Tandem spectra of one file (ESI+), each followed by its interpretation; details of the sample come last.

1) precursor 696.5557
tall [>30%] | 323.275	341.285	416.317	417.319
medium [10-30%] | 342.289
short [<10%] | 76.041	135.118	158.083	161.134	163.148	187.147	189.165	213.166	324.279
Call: Likely CCCCCC=CCC=CCCCCCCCC(=O)OC1CCC2(C)C(CCC3C2CCC2(C)C(C(C)CCC(=O)NCC(=O)O)CCC32)C1 or a close isomer (C44H73NO5, [M+H]+). Confidence 0.71. Retention time: 629 s.
Assigned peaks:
- 135.118 = C10H15+
- 158.083 = C7H12NO3+
- 161.134 = C12H17+
- 163.148 = C12H19+
- 213.166 = C16H21+
- 323.275 = C24H35+
- 341.285 = C24H37O+
- 416.317 = C26H42NO3+
Structure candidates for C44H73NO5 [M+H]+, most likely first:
- CCCCCC=CCC=CCCCCCCCC(=O)OC1CCC2(C)C(CCC3C2CCC2(C)C(C(C)CCC(=O)NCC(=O)O)CCC32)C1, p=71%
- not listed, p=29%

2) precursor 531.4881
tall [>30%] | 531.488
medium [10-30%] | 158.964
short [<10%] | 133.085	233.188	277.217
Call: Ion formula C32H64N2NaO2+; adduct and structure open. This ion alone may not settle the call. Retention time: 631 s.

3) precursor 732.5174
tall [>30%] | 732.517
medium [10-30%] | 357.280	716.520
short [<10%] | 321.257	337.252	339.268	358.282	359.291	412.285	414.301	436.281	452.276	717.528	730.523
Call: Ion C44H71NNaO6+, likely [M+Na]+ of C44H71NO6; structure open. Class: Steroids and steroid derivatives. This ion alone may not settle the call. Confidence 0.90. Retention time: 575 s.

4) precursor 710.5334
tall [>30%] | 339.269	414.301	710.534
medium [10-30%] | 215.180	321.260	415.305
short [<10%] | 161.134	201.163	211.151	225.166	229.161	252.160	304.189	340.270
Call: Best ion formula, uncertain: C44H72NO6+. A better scan would help confirm this. Confidence 0.70. Retention time: 615 s.
Assigned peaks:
- 161.134 = C12H17+
- 211.151 = C16H19+
- 215.180 = C16H23+
- 225.166 = C17H21+
- 229.161 = C16H21O+
- 252.160 = C14H22NO3+
- 321.260 = C24H33+
- 339.269 = C24H35O+
- 414.301 = C26H40NO3+
- 710.534 = C44H72NO6+ (precursor)
Structure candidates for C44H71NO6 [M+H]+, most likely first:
- CCC=CCC=CCC=CCCCCCCCC(=O)OC1CCC2(C)C(CCC3C2CC(O)C2(C)C(C(C)CCC(=O)NCC(=O)O)CCC32)C1, p=30%
- not listed, p=70%

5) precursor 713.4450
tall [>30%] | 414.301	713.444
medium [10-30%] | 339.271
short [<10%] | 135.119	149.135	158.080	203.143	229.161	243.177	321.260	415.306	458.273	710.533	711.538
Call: Best ion formula, uncertain: C36H66NaO12+. This ion alone may not settle the call. Confidence 0.61. Retention time: 619 s.
Assigned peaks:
- 229.161 = C16H21O+
- 243.177 = C17H23O+
- 321.260 = C24H33+
- 339.271 = C24H35O+
- 713.444 = C36H66NaO12+ (precursor)

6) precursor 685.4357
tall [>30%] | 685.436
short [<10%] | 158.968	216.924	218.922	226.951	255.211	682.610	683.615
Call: Ion formula C42H63NaO4P+; adduct and structure open. This ion alone may not settle the call. Retention time: 650 s.

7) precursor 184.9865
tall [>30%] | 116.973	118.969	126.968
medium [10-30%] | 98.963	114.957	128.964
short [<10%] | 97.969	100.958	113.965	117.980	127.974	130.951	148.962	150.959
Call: Likely inorganic or metal-containing ion. Confidence 0.80. Retention time: 734 s.

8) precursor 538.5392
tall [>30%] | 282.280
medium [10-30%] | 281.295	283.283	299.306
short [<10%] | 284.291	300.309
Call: Ion C34H69N2O2+, likely [M+H]+ of C34H68N2O2; structure open. What was isolated is the M+1 isotope of that ion. Confidence 0.75. Retention time: 683 s.

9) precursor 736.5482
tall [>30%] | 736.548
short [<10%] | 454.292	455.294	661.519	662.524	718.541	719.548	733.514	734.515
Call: Ion C44H75NNaO6+, likely [M+Na]+ of C44H75NO6; structure open. Confidence 0.87. Retention time: 613 s.
Assigned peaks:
- 454.292 = C26H41NNaO4+
- 661.519 = C42H70NaO4+ loss of C2H5NO2
- 718.541 = C44H73NNaO5+ loss of H2O
- 719.548 = C44H74NNaO5+•
- 736.548 = C44H75NNaO6+ (precursor)
Structure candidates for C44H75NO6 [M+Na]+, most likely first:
- CCCCCCCCC=CCCCCCCCC(=O)OC1CCC2(C)C(CCC3C2CC(O)C2(C)C(C(C)CCC(=O)NCC(=O)O)CCC32)C1 (in silico), p=7%
- CCCCCCCCC=CCCCCCCCC(=O)OC1CCC2(C)C(C1)CC(O)C1C2CCC2(C)C(C(C)CCC(=O)NCC(=O)O)CCC12 (in silico), p=5%
- CCCCCCCCC=CCCCCCCCC(=O)OC1CC2CC(O)CCC2(C)C2CCC3(C)C(C(C)CCC(=O)NCC(=O)O)CCC3C12 (in silico), p=3%
- not listed, p=85%

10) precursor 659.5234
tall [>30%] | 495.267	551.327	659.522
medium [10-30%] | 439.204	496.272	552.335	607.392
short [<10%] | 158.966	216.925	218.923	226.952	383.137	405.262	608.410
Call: Best ion formula, uncertain: C39H72NaO6+. This spectrum alone may not be enough to confirm it. Some main peaks are unassigned, so the spectrum may be mixed. Retention time: 653 s.

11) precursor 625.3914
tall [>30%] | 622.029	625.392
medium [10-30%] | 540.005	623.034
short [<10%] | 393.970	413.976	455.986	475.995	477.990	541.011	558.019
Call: Ion formula C32H58NaO10+; adduct and structure open. This ion alone may not settle the call. Some main peaks are unassigned, so the spectrum may be mixed. Retention time: 726 s.

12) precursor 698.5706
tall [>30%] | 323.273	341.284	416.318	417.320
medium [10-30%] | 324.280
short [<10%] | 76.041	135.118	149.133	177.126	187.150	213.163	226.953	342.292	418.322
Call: Tentatively CCCCCCCCC=CCCCCCCCC(=O)OC1CCC2(C)C(CCC3C2CCC2(C)C(C(C)CCC(=O)NCC(=O)O)CCC32)C1 or a related isomer (C44H75NO5, [M+H]+). Class: Steroids and steroid derivatives. Confidence 0.64. Retention time: 660 s.
Assigned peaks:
- 135.118 = C10H15+
- 149.133 = C11H17+
- 187.150 = C14H19+
- 323.273 = C24H35+
- 341.284 = C24H37O+
- 416.318 = C26H42NO3+
Structure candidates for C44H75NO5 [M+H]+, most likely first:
- CCCCCCCCC=CCCCCCCCC(=O)OC1CCC2(C)C(CCC3C2CCC2(C)C(C(C)CCC(=O)NCC(=O)O)CCC32)C1, p=64%
- not listed, p=36%

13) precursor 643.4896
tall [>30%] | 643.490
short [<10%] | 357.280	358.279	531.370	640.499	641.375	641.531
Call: Best ion formula, uncertain: C38H68NaO6+. A better scan would help confirm this. Retention time: 634 s.

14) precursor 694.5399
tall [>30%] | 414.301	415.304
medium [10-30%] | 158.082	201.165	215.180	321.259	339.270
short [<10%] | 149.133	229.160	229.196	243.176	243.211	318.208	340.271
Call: Tentatively CCCCCC=CCC=CCCCCCCCC(=O)OC1CCC2(C)C(CCC3C2CC(O)C2(C)C(C(C)CCC(=O)NCC(=O)O)CCC32)C1 or a related isomer (C44H73NO6, [M+H-H2O]+). Confidence 0.58. Retention time: 576 s.
Assigned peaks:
- 149.133 = C11H17+
- 158.082 = C7H12NO3+
- 201.165 = C15H21+
- 215.180 = C16H23+
- 229.160 = C16H21O+
- 229.196 = C17H25+
- 243.176 = C17H23O+
- 243.211 = C18H27+
- 318.208 = C19H28NO3+
- 321.259 = C24H33+
- 339.270 = C24H35O+
- 414.301 = C26H40NO3+
Structure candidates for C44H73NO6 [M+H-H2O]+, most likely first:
- CCCCCC=CCC=CCCCCCCCC(=O)OC1CCC2(C)C(CCC3C2CC(O)C2(C)C(C(C)CCC(=O)NCC(=O)O)CCC32)C1, p=58%
- not listed, p=42%

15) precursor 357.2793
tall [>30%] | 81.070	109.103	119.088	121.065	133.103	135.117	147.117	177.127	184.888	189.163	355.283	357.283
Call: Best ion formula, uncertain: C24H37O2+. Retention time: 626 s.

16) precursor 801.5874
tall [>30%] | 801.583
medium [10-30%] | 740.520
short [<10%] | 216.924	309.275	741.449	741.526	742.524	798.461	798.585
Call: Best ion formula, uncertain: C46H82NaO9+. This ion alone may not settle the call. Retention time: 626 s.

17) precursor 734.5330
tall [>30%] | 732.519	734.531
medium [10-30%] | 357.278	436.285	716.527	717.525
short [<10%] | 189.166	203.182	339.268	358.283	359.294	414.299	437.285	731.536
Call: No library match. Formula: undetermined. Mass differences fit H2O to 716.527. Retention time: 576 s.

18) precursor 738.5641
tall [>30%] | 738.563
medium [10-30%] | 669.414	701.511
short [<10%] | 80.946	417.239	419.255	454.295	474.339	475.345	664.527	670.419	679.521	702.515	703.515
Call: Best ion formula, uncertain: C44H77NNaO6+. This ion alone may not settle the call. Retention time: 647 s.

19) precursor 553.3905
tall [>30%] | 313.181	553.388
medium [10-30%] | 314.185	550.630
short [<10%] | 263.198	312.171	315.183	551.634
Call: Ion C30H58NaO5S+, likely [M+Na]+ of C30H58O5S; structure open. Confidence 0.70. Retention time: 591 s.
Assigned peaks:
- 263.198 = C15H28NaO2+
- 313.181 = C15H30NaO3S+
- 553.388 = C30H58NaO5S+ (precursor)
Structure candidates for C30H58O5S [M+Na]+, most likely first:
- Didodecyl 3,3'-sulphinylbispropionate, CCCCCCCCCCCCOC(=O)CC[S+]([O-])CCC(=O)OCCCCCCCCCCCC, p=37%
- not listed, p=63%

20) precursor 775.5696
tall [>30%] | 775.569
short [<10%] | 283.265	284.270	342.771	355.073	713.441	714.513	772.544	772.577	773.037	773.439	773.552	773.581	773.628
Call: Best ion formula, uncertain: C44H80NaO9+. This ion alone may not settle the call. Retention time: 622 s.

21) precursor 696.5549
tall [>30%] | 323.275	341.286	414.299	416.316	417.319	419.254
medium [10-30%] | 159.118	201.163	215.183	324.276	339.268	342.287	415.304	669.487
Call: Tentatively CCCCCC=CCC=CCCCCCCCC(=O)OC1CCC2(C)C(CCC3C2CCC2(C)C(C(C)CCC(=O)NCC(=O)O)CCC32)C1 or a related isomer (C44H73NO5, [M+H]+). Class: Steroids and steroid derivatives. Confidence 0.51. Retention time: 604 s.
Assigned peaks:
- 159.118 = C12H15+
- 323.275 = C24H35+
- 339.268 = C24H35O+
- 341.286 = C24H37O+
- 416.316 = C26H42NO3+
Structure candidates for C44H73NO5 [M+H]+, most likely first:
- CCCCCC=CCC=CCCCCCCCC(=O)OC1CCC2(C)C(CCC3C2CCC2(C)C(C(C)CCC(=O)NCC(=O)O)CCC32)C1, p=34%
- CCCCCC=CCC=CCCCCCCCC(=O)OC1CC2C(CCC3CCCCC32C)C2CCC(C(C)CCC(=O)NCC(=O)O)C12C (in silico), p=5%
- not listed, p=61%

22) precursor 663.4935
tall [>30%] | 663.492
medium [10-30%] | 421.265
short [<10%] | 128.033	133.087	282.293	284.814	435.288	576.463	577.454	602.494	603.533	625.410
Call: Ion formula C36H68N2NaO7+; adduct and structure open. A better scan would help confirm this. Retention time: 592 s.

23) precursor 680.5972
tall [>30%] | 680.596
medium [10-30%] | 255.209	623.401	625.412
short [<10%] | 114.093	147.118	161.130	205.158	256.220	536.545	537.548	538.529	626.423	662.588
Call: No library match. Formula: undetermined. Mass differences fit H2O to 662.588. By mass alone: 147.118 C11H15+, 114.093 C6H12NO+. Retention time: 582 s.

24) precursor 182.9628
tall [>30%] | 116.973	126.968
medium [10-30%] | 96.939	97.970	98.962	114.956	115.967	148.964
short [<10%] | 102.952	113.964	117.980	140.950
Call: Likely inorganic or metal-containing ion. Confidence 0.80. Retention time: 732 s.

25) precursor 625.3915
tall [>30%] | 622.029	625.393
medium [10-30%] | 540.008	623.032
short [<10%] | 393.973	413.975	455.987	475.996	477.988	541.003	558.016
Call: Ion formula C32H58NaO10+; adduct and structure open. This ion alone may not settle the call. Some main peaks are unassigned, so the spectrum may be mixed. Retention time: 630 s.

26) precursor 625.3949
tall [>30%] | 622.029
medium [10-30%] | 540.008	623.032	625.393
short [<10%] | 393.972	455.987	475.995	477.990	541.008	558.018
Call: Best ion formula, uncertain: C34H57O10+. This spectrum alone may not be enough to confirm it. Some main peaks are unassigned, so the spectrum may be mixed. Retention time: 580 s.

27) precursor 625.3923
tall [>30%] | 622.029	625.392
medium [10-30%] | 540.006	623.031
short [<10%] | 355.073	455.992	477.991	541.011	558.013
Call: Ion formula C32H58NaO10+; adduct and structure open. This ion alone may not settle the call. Retention time: 693 s.

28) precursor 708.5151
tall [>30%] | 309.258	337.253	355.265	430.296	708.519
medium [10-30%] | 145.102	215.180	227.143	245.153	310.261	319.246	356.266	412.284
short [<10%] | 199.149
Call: Ion C42H71NNaO6+, likely [M+Na]+ of C42H71NO6; structure open. This ion alone may not settle the call. Confidence 0.83. Retention time: 598 s.
Assigned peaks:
- 145.102 = C11H13+
- 199.149 = C15H19+
- 319.246 = C24H31+
- 708.519 = C42H71NNaO6+ (precursor)

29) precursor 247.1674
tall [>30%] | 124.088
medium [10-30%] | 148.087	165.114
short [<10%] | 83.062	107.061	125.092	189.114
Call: Best ion formula, uncertain: C12H19N6+. Confidence 0.74. Retention time: 729 s.
Assigned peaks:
- 107.061 = C6H7N2+
- 124.088 = C6H10N3+
- 148.087 = C8H10N3+ loss of C4H9N3
- 165.114 = C8H13N4+ loss of C4H6N2

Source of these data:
Species: Homo sapiens
Mass spectrometer: maXis
Preparation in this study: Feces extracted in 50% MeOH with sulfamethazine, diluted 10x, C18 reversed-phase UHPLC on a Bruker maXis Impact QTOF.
Treatment: with buffer
Method: C18 RP-UHPLC, Bruker maXis Impact
Material: feces
Clinical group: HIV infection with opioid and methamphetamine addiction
Extract: 50% methanol
Project: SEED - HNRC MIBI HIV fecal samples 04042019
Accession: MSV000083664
